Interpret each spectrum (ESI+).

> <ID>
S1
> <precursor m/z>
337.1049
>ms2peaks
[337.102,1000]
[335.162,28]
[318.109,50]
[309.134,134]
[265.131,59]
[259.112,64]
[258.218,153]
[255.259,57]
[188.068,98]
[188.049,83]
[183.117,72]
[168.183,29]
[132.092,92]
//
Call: Ion formula probably C18H18NaO5+. This ion alone may not settle the call. RT 1.4 min.

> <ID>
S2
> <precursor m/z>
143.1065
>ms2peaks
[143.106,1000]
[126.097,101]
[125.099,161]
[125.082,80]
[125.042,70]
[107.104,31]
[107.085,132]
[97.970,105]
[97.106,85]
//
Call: The ion is C8H15O2+. A better scan would help confirm this. RT 1.4 min.

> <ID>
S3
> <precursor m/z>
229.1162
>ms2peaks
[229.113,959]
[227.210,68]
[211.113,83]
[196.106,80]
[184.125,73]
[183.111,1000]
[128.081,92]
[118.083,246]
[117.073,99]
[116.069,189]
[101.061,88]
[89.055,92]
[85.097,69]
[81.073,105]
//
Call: Precursor loses CH2O2 to 183.111. Fragments with one fitting formula: 101.061 C5H9O2+. Candidate ion formulas, none certain: C10H17N2O4+, score 0.23. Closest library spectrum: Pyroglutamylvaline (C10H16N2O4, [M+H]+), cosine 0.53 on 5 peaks; too weak to name it. RT 1.5 min.

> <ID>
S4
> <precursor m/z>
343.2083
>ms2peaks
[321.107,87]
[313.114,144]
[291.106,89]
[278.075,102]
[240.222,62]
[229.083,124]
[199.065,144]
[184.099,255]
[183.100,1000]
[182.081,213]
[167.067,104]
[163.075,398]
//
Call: Ion formula probably C16H32NaO6+. A better scan would help confirm this. Confidence 0.79. RT 1.5 min.
Annotated peaks: 163.075 C10H11O2+; 167.067 C7H12NaO3+

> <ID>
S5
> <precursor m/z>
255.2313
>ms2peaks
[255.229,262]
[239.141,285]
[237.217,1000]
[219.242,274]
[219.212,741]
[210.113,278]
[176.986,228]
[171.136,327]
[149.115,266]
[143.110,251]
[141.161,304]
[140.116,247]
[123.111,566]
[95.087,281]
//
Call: Likely formula C16H30O2 ([M+H]+, ion C16H31O2+). Some main peaks are unassigned, so the spectrum may be mixed. RT 1.5 min.

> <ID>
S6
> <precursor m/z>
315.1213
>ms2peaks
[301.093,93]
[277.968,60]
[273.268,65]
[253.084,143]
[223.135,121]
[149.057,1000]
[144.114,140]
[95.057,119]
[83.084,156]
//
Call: The ion is C18H19O5+. A better scan would help confirm this. Some main peaks are unassigned, so the spectrum may be mixed. RT 1.6 min.

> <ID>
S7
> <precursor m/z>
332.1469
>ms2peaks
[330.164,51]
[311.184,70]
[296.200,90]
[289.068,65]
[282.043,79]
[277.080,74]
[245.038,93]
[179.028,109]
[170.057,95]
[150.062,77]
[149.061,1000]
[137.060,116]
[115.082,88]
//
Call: Ion formula probably C18H22NO5+. A better scan would help confirm this. Some main peaks are unassigned, so the spectrum may be mixed. RT 1.6 min.

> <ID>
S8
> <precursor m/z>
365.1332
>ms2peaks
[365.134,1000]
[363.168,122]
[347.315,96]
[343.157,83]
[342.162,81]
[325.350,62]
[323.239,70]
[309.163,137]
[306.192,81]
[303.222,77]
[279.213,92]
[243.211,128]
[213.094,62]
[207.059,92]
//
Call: Ion formula probably C20H22NaO5+. This ion alone may not settle the call. RT 1.7 min.

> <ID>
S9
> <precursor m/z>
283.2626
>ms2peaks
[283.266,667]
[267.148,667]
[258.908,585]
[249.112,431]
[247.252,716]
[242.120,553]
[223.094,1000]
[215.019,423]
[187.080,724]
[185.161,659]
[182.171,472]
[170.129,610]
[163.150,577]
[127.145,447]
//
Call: Ion formula probably C18H35O2+. Some main peaks are unassigned, so the spectrum may be mixed. RT 1.7 min.

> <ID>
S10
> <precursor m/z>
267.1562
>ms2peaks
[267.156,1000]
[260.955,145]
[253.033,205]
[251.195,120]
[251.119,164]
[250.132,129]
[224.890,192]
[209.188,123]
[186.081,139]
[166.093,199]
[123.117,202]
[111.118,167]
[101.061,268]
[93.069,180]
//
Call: Ion formula probably C15H23O4+. A better scan would help confirm this. RT 1.9 min.

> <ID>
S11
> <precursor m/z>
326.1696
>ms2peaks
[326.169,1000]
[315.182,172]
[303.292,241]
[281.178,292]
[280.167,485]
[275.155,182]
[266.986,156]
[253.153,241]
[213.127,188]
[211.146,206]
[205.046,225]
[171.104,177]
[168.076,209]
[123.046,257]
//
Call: Ion formula probably C15H24N3O5+. A better scan would help confirm this. RT 1.9 min.

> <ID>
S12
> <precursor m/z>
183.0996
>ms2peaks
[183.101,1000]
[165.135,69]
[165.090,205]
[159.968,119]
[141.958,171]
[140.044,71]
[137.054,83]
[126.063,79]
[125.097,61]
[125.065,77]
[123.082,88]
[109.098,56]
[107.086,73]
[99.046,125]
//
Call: The ion is C10H15O3+. A better scan would help confirm this. RT 1.9 min.

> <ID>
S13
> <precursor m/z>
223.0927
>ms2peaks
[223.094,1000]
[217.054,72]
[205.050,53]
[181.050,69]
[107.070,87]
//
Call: Ion formula probably C10H16NaO4+. RT 1.9 min.

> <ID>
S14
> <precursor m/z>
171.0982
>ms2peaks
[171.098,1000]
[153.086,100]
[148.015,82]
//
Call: Ion formula probably C7H16NaO3+. A better scan would help confirm this. RT 2.0 min.

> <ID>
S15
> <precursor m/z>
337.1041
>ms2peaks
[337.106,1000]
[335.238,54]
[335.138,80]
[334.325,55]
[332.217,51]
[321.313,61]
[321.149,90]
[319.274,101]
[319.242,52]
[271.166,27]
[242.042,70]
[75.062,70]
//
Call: Ion formula probably C18H18NaO5+. This ion alone may not settle the call. RT 2.0 min.

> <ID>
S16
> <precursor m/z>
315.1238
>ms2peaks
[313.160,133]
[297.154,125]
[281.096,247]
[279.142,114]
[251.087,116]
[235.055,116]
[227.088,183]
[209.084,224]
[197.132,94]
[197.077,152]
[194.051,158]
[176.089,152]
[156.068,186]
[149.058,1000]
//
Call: The ion is C18H19O5+. A better scan would help confirm this. Some main peaks are unassigned, so the spectrum may be mixed. RT 2.0 min.

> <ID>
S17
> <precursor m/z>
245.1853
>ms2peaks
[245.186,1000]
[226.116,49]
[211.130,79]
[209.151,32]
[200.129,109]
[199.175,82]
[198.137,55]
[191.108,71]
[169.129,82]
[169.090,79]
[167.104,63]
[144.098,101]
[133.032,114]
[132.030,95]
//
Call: The ion is C12H25N2O3+. A better scan would help confirm this. RT 2.1 min.

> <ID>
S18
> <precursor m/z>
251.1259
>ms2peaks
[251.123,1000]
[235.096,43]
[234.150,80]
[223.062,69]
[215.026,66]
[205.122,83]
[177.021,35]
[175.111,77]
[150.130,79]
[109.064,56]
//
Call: Ion formula probably C12H20NaO4+. A better scan would help confirm this. RT 2.1 min.

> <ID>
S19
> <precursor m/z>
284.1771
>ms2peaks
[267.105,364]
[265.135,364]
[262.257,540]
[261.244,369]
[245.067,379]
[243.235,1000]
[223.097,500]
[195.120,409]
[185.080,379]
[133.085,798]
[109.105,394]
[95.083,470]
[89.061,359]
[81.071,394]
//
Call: Not annotated. RT 2.1 min.

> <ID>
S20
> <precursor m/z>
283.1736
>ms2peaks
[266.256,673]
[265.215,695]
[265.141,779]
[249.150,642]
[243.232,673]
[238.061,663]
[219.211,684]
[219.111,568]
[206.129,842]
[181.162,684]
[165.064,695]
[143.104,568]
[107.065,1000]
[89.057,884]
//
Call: The ion is C12H27O7+. A better scan would help confirm this. RT 2.1 min.

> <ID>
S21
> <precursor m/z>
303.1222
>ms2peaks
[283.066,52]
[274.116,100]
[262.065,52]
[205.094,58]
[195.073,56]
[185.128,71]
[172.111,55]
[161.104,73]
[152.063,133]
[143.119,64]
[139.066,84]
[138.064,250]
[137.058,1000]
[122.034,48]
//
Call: The ion is C17H19O5+. A better scan would help confirm this. Some main peaks are unassigned, so the spectrum may be mixed. RT 2.2 min.

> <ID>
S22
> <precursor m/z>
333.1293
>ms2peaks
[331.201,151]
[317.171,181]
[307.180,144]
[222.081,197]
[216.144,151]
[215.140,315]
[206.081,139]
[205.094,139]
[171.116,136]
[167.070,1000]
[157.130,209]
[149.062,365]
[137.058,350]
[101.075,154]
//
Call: Ion formula probably C16H22NaO6+. This ion alone may not settle the call. Some main peaks are unassigned, so the spectrum may be mixed. RT 2.2 min.

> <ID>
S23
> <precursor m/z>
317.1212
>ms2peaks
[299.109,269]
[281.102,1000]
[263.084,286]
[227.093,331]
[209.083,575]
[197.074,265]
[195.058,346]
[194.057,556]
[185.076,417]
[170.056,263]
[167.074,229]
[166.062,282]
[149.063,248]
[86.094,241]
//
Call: The ion is C14H21O8+. A better scan would help confirm this. Some main peaks are unassigned, so the spectrum may be mixed. RT 2.2 min.

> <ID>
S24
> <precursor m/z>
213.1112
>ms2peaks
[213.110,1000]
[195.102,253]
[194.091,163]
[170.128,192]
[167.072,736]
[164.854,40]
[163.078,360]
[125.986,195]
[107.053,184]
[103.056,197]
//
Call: The ion is C11H17O4+. A better scan would help confirm this. RT 2.2 min.

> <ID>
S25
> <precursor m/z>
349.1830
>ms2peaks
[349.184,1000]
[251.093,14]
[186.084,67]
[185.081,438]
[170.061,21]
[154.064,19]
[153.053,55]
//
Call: [M+Na]+ of C14H30O8; best candidate, uncertain: heptaethylene glycol, OCCOCCOCCOCCOCCOCCOCCO. This ion alone may not settle the call. Confidence 0.69. RT 2.3 min.
Annotated peaks: 153.053 C8H9O3+; 185.081 C9H13O4+; 349.184 C14H30NaO8+ precursor

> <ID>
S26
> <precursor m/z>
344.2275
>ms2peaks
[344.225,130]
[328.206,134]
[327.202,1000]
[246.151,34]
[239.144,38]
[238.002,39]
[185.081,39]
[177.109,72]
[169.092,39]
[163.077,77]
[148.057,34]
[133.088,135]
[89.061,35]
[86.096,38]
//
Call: [M+NH4]+ of C14H30O8; best candidate, uncertain: heptaethylene glycol, OCCOCCOCCOCCOCCOCCOCCO. A better scan would help confirm this. Confidence 0.56. RT 2.3 min.
Annotated peaks: 327.202 C14H31O8+ (loss of NH3); 344.225 C14H34NO8+ precursor
Ranked candidates for C14H30O8 [M+NH4]+: heptaethylene glycol, OCCOCCOCCOCCOCCOCCOCCO, p=56%; not listed, p=44%

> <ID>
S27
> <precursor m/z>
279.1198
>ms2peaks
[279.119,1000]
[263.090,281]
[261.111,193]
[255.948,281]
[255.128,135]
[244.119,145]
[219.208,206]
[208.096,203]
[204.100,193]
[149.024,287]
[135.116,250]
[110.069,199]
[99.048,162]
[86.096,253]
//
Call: Precursor loses H2O to 261.111. Fragments with one fitting formula: 135.116 C10H15+, 86.096 C5H12N+. Possible markers: 86.096 (leucine or isoleucine immonium). RT 2.3 min.

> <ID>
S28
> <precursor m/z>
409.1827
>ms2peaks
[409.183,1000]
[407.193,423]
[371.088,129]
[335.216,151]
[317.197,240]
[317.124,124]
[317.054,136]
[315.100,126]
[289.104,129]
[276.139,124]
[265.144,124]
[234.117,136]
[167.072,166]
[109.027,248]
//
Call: Ion formula probably C16H34KO9+. This ion alone may not settle the call. RT 2.3 min.

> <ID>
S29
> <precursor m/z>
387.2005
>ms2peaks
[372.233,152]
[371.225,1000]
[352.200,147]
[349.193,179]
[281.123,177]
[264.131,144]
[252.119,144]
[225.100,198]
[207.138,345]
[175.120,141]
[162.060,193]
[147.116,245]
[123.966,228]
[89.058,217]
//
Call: The ion is C19H31O8+. A better scan would help confirm this. Some main peaks are unassigned, so the spectrum may be mixed. RT 2.3 min.

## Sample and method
Species: Homo sapiens
MS platform: maXis
Preparation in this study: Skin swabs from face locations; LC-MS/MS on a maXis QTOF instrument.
Time: day 1, 24 hours after first use
Material: facial skin swab
Treatment: Colgate facial cleanser
Project: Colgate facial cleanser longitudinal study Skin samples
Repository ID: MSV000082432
